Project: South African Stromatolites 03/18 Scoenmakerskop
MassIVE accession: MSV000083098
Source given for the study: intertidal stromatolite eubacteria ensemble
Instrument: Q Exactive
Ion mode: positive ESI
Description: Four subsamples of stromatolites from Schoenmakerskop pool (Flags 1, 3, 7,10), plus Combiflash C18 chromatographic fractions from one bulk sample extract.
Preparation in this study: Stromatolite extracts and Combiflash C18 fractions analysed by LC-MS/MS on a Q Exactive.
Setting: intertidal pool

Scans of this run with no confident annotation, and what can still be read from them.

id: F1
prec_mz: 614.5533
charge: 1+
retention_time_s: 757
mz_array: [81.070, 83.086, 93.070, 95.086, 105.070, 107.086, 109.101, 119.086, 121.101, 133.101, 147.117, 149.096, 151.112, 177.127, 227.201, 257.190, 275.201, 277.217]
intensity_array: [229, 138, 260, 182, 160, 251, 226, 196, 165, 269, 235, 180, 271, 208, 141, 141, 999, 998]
Candidate ion formulas, none certain: C40H72NO3+ (score 0.61, explains 100%). Assuming C40H72NO3+: fragment formulas: 277.217 C18H29O2+, 275.201 C18H27O2+, 257.190 C18H25O+, 227.201 C14H27O2+, 177.127 C12H17O+, 151.112 C10H15O+, 149.096 C10H13O+, 147.117 C11H15+, 133.101 C10H13+, 119.086 C9H11+, 109.101 C8H13+, 107.086 C8H11+, 105.070 C8H9+, 95.086 C7H11+, 93.070 C7H9+, 83.086 C6H11+, 81.070 C6H9+.

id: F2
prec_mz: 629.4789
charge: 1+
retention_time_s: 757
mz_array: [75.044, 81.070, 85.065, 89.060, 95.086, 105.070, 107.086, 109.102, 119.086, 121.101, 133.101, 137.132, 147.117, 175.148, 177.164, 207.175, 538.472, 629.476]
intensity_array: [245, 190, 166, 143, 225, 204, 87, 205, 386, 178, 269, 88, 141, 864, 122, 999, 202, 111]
Candidate ion formulas, none certain: C39H65O6+ (score 0.83, explains 92%). Top candidate: [M+H]+ of C39H64O6. Assuming C39H65O6+: fragments: 207.175 C14H23O+, 177.164 C13H21+, 175.148 C13H19+, 147.117 C11H15+, 137.132 C10H17+, 133.101 C10H13+, 119.086 C9H11+, 109.102 C8H13+, 107.086 C8H11+, 105.070 C8H9+, 95.086 C7H11+, 85.065 C5H9O+, 81.070 C6H9+, 75.044 C3H7O2+.

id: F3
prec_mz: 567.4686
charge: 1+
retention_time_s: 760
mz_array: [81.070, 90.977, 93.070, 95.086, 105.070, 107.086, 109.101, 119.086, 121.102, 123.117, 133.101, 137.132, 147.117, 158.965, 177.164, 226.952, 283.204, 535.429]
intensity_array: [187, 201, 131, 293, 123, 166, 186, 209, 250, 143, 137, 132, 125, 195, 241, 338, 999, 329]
Fragments with one fitting formula: 147.117 C11H15+, 137.132 C10H17+, 133.101 C10H13+, 123.117 C9H15+, 119.086 C9H11+, 109.101 C8H13+, 107.086 C8H11+, 105.070 C8H9+, 95.086 C7H11+, 93.070 C7H9+, 81.070 C6H9+.
